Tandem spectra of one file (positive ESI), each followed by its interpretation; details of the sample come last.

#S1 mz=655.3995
119.049:46[C8H7O+] 134.070:89 177.089:229[C9H14NaO2+] 261.147:64[C14H22NaO3+] 273.146:236[C15H22NaO3+] 339.194:55[C20H28NaO3+] 353.210:51[C21H30NaO3+] 382.212:99[C22H31NaO4+•] 619.492:49 655.395:999[C40H56NaO6+ precursor]
ID: Ion C40H56NaO6+, likely [M+Na]+ of C40H56O6; structure open. Retention 12.2 min.

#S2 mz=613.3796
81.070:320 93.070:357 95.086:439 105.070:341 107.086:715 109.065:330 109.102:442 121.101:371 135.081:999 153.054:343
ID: Ranked ion formulas (unconfirmed): C29H57O13+, score 0.76. The first would be C29H56O13 as [M+H]+. Under C29H57O13+: main product ions: 153.054 C8H9O3+, 135.081 C9H11O+, 121.101 C9H13+, 109.102 C8H13+, 109.065 C7H9O+, 107.086 C8H11+, 105.070 C8H9+, 95.086 C7H11+, 93.070 C7H9+, 81.070 C6H9+. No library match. Retention 12.2 min.

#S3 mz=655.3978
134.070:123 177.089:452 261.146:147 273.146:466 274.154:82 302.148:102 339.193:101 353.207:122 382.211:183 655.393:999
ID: No formula scored well. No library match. Retention 12.2 min.

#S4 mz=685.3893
273.146:322[C15H22NaO3+] 383.221:346[C22H32NaO4+] 441.262:246[C25H38NaO5+] 453.225:322[C25H34NaO6+] 485.251:635[C26H38NaO7+] 503.261:674[C26H40NaO8+] 521.324:239[C31H46NaO5+] 635.356:716 653.366:999[C36H54NaO9+ (CH4O lost)] 667.381:579
ID: Ion C37H58NaO10+, likely [M+Na]+ of C37H58O10; structure open. Retention 12.3 min.

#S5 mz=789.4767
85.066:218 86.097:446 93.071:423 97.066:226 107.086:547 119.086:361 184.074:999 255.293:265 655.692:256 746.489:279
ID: Fragments with one fitting formula: 119.086 C9H11+, 93.071 C7H9+, 86.097 C5H12N+. No formula scored well. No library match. Retention 12.3 min.

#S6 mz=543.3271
81.070:264[C6H9+] 93.070:218[C7H9+] 95.086:256[C7H11+] 104.108:194 107.086:233[C8H11+] 109.065:269[C7H9O+] 119.049:999[C8H7O+] 119.086:197[C9H11+] 153.055:309[C8H9O3+] 407.145:230
ID: Ion formula probably C30H48NaO7+. This ion alone may not settle the call. Retention 12.3 min.

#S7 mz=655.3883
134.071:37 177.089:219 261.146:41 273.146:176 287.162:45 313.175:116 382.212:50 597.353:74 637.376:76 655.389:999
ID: No formula scored well. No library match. Retention 12.3 min.

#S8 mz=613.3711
93.070:307[C7H9+] 95.086:416[C7H11+] 105.070:327[C8H9+] 107.086:809[C8H11+] 109.065:292[C7H9O+] 109.102:433[C8H13+] 119.086:302[C9H11+] 121.102:324[C9H13+] 135.080:999[C9H11O+] 517.263:652
ID: Ion formula probably C36H53O8+. Retention 12.4 min.

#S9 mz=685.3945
177.089:120[C9H14NaO2+] 273.147:83[C15H22NaO3+] 317.209:316[C18H30NaO3+] 441.261:97[C25H38NaO5+] 485.251:183[C26H38NaO7+] 503.261:221[C26H40NaO8+] 635.354:251 653.366:326[C36H54NaO9+ (CH4O lost)] 667.383:160[C37H56NaO9+ (H2O lost)] 685.397:999[C37H58NaO10+ precursor]
ID: Ion C37H58NaO10+, likely [M+Na]+ of C37H58O10; structure open. Retention 12.4 min.

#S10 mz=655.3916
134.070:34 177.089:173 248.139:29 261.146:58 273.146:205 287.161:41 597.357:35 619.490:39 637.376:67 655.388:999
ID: No formula scored well. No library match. Retention 12.4 min.

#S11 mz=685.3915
177.089:106[C9H14NaO2+] 273.146:85 317.209:563[C18H30NaO3+] 365.135:109 485.250:170 503.260:251 635.357:179 653.367:313[C36H54NaO9+ (CH4O lost)] 667.385:140[C37H56NaO9+ (H2O lost)] 685.393:999[C37H58NaO10+ precursor]
ID: Ion C37H58NaO10+, likely [M+Na]+ of C37H58O10; structure open. Retention 12.4 min.

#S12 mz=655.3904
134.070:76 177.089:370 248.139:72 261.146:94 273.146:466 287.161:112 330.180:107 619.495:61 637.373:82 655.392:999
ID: No formula scored well. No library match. Retention 12.4 min.

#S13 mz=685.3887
177.089:121[C9H14NaO2+] 273.146:95[C15H22NaO3+] 317.209:363[C18H30NaO3+] 383.221:107[C22H32NaO4+] 485.250:184 503.260:282 635.355:228 653.366:366[C36H54NaO9+ (CH4O lost)] 667.381:138[C37H56NaO9+ (H2O lost)] 685.396:999[C37H58NaO10+ precursor]
ID: Ion C37H58NaO10+, likely [M+Na]+ of C37H58O10; structure open. Retention 12.4 min.

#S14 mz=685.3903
177.089:300[C9H14NaO2+] 273.145:235 317.209:420[C18H30NaO3+] 383.221:281 419.206:308[C21H32NaO7+] 485.251:664[C26H38NaO7+] 503.262:634[C26H40NaO8+] 635.355:714 653.366:999[C36H54NaO9+ (CH4O lost)] 667.379:495
ID: Ion C37H58NaO10+, likely [M+Na]+ of C37H58O10; structure open. Retention 12.4 min.

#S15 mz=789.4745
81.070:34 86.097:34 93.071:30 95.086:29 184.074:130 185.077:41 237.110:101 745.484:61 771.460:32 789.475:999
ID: Fragments with one fitting formula: 95.086 C7H11+, 93.071 C7H9+, 86.097 C5H12N+, 81.070 C6H9+. No formula scored well. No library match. Retention 12.4 min.

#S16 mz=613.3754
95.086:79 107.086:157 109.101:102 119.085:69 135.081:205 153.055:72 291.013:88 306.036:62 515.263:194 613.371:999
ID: Fragments with one fitting formula: 153.055 C8H9O3+, 135.081 C9H11O+, 119.085 C9H11+, 109.101 C8H13+, 107.086 C8H11+, 95.086 C7H11+. No formula scored well. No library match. Retention 12.5 min.

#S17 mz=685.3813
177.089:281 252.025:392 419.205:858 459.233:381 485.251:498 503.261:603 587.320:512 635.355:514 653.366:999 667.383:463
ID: No formula scored well. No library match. Retention 12.5 min.

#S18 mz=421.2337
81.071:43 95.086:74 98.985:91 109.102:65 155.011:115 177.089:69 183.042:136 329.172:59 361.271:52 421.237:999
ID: Fragments with one fitting formula: 109.102 C8H13+, 95.086 C7H11+. No formula scored well. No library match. Retention 12.5 min.

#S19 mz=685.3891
95.086:189[C7H11+] 177.089:351[C9H14NaO2+] 273.146:240[C15H22NaO3+] 383.217:245 453.224:258 485.251:537[C26H38NaO7+] 503.260:602 635.356:506 653.365:999 667.377:290
ID: Ion C37H58NaO10+, likely [M+Na]+ of C37H58O10; structure open. Retention 12.5 min.

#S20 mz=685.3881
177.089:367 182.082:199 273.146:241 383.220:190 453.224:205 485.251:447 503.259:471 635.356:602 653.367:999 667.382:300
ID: No formula scored well. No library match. Retention 12.6 min.

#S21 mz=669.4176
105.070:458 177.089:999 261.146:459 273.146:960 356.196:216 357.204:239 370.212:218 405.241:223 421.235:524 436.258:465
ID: Fragments with one fitting formula: 105.070 C8H9+. No formula scored well. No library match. Retention 12.8 min.

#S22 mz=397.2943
71.086:578[C5H11+] 89.060:773 119.086:321[C9H11+] 121.065:999[C8H9O+] 122.068:442 133.086:274 165.091:446[C10H13O2+] 271.154:383[C14H23O5+] 272.158:576 357.147:406
ID: [M+H]+ of C23H40O5; a weak lead is nonoxynol 4, CCCCCCCCCc1ccc(OCCOCCOCCOCCO)cc1 or something close to it. Retention 12.8 min.
Ranked candidates for C23H40O5 [M+H]+: nonoxynol 4, CCCCCCCCCc1ccc(OCCOCCOCCOCCO)cc1, p=28% | CCCCCCC(C)(C)c1ccc(OCCOCCOCCOCCO)cc1, p=9% | other, p=63%

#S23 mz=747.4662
93.070:198[C7H9+] 95.086:213[C7H11+] 107.086:678[C8H11+] 109.102:204[C8H13+] 123.081:279[C8H11O+] 125.096:999[C8H13O+] 135.080:224[C9H11O+] 149.096:754[C10H13O+] 153.091:304[C9H13O2+] 247.169:175
ID: Ion formula probably C40H68NaO11+. This ion alone may not settle the call. Retention 12.8 min.

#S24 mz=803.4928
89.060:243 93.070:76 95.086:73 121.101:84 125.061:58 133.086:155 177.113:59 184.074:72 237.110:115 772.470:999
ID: Ion formula probably C43H72NaO12+. This ion alone may not settle the call. Retention 12.9 min.

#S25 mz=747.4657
95.086:161[C7H11+] 107.086:595[C8H11+] 109.065:161[C7H9O+] 123.081:315[C8H11O+] 125.096:999[C8H13O+] 127.073:155[C5H12NaO2+] 135.081:194[C9H11O+] 149.096:608[C10H13O+] 153.091:300[C9H13O2+] 247.169:162[C16H23O2+]
ID: Ion formula probably C40H68NaO11+. This ion alone may not settle the call. Retention 12.9 min.

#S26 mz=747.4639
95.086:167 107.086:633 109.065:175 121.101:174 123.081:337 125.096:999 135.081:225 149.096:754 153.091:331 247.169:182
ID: Fragments with one fitting formula: 149.096 C10H13O+, 135.081 C9H11O+, 125.096 C8H13O+, 123.081 C8H11O+, 121.101 C9H13+, 109.065 C7H9O+, 107.086 C8H11+, 95.086 C7H11+. Ranked ion formulas (unconfirmed): C37H67N2O13+, score 0.30. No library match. Retention 12.9 min.

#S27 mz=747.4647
95.086:166[C7H11+] 107.086:677[C8H11+] 109.065:205[C7H9O+] 109.102:168[C8H13+] 123.081:364[C8H11O+] 125.096:999[C8H13O+] 135.081:178[C9H11O+] 149.096:805[C10H13O+] 153.091:340[C9H13O2+] 247.169:180[C16H23O2+]
ID: Ion formula probably C42H67O11+. This scan alone may not settle the call. Retention 12.9 min.

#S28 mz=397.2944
71.086:752[C5H11+] 81.070:789[C6H9+] 89.060:999 93.070:648[C7H9+] 95.086:702[C7H11+] 109.102:662[C8H13+] 121.065:916[C8H9O+] 159.117:600[C12H15+] 273.160:607 381.352:788
ID: Ion formula probably C23H41O5+. Retention 13.0 min.

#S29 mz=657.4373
89.060:482 107.086:677[C8H11+] 109.102:411[C8H13+] 123.081:487[C8H11O+] 125.096:589[C8H13O+] 133.086:327 135.081:237[C9H11O+] 149.096:999[C10H13O+] 150.100:380 153.091:427[C9H13O2+]
ID: [M+H]+ of C39H60O8; a weak lead is C=CC=CCCC1OC2CCC3(C)OC4C(O)CC5(C)OC(CCC=C(C)C(C)=CC=O)C(C)CC5OC4CC3OC2CCC1(C)O or something close to it. Retention 13.0 min.
Ranked candidates for C39H60O8 [M+H]+: C=CC=CCCC1OC2CCC3(C)OC4C(O)CC5(C)OC(CCC=C(C)C(C)=CC=O)C(C)CC5OC4CC3OC2CCC1(C)O, p=17% | C=CC=CCCC1CC(C)(O)CC2OC3CC4OC5CC(C)C(CCC=C(C)C(C)=CC=O)OC5(C)CC(O)C4OC3(C)CCC2O1, p=10% | other, p=73%

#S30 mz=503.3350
107.086:414[C8H11+] 109.102:79[C8H13+] 121.101:76[C9H13+] 123.081:144[C8H11O+] 125.096:999[C8H13O+] 149.096:598[C10H13O+] 209.154:83[C13H21O2+] 247.169:178[C16H23O2+] 319.226:94 443.315:74[C28H43O4+ (C2H4O2 lost)]
ID: Ion formula probably C30H47O6+. This scan alone may not settle the call. Retention 13.1 min.

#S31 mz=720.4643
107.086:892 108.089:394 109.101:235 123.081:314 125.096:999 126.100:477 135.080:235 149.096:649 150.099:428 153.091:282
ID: Fragments with one fitting formula: 149.096 C10H13O+, 135.080 C9H11O+, 125.096 C8H13O+, 123.081 C8H11O+, 109.101 C8H13+, 107.086 C8H11+. Ranked ion formulas (unconfirmed): C38H67NNaO10+, score 0.08. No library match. Retention 13.1 min.

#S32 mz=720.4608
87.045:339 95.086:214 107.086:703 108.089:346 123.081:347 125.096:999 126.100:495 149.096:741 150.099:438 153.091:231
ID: Fragments with one fitting formula: 149.096 C10H13O+, 125.096 C8H13O+, 123.081 C8H11O+, 107.086 C8H11+, 95.086 C7H11+, 87.045 C4H7O2+. No formula scored well. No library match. Retention 13.2 min.

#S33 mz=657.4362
95.086:178[C7H11+] 107.086:679[C8H11+] 109.101:392[C8H13+] 121.101:190[C9H13+] 123.081:424[C8H11O+] 125.096:522[C8H13O+] 135.080:230[C9H11O+] 149.096:999[C10H13O+] 150.099:333 153.091:345[C9H13O2+]
ID: [M+H]+ of C39H60O8; a weak lead is C=CC=CCCC1OC2CCC3(C)OC4C(O)CC5(C)OC(CCC=C(C)C(C)=CC=O)C(C)CC5OC4CC3OC2CCC1(C)O or something close to it. Retention 13.2 min.
Ranked candidates for C39H60O8 [M+H]+: C=CC=CCCC1OC2CCC3(C)OC4C(O)CC5(C)OC(CCC=C(C)C(C)=CC=O)C(C)CC5OC4CC3OC2CCC1(C)O, p=17% | C=CC=CCCC1CC(C)(O)CC2OC3CC4OC5CC(C)C(CCC=C(C)C(C)=CC=O)OC5(C)CC(O)C4OC3(C)CCC2O1, p=10% | other, p=73%

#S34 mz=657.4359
95.086:171[C7H11+] 107.086:655[C8H11+] 109.065:184[C7H9O+] 109.102:364[C8H13+] 123.081:442[C8H11O+] 125.096:557[C8H13O+] 135.081:211[C9H11O+] 149.096:999[C10H13O+] 150.099:327 153.091:350[C9H13O2+]
ID: [M+H]+ of C39H60O8; a weak lead is C=CC=CCCC1OC2CCC3(C)OC4C(O)CC5(C)OC(CCC=C(C)C(C)=CC=O)C(C)CC5OC4CC3OC2CCC1(C)O or something close to it. Retention 13.2 min.
Ranked candidates for C39H60O8 [M+H]+: C=CC=CCCC1OC2CCC3(C)OC4C(O)CC5(C)OC(CCC=C(C)C(C)=CC=O)C(C)CC5OC4CC3OC2CCC1(C)O, p=17% | C=CC=CCCC1CC(C)(O)CC2OC3CC4OC5CC(C)C(CCC=C(C)C(C)=CC=O)OC5(C)CC(O)C4OC3(C)CCC2O1, p=10% | other, p=73%

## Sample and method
Source given for the study: Streptomyces
Instrument: Q Exactive
Extract: methanol
Project: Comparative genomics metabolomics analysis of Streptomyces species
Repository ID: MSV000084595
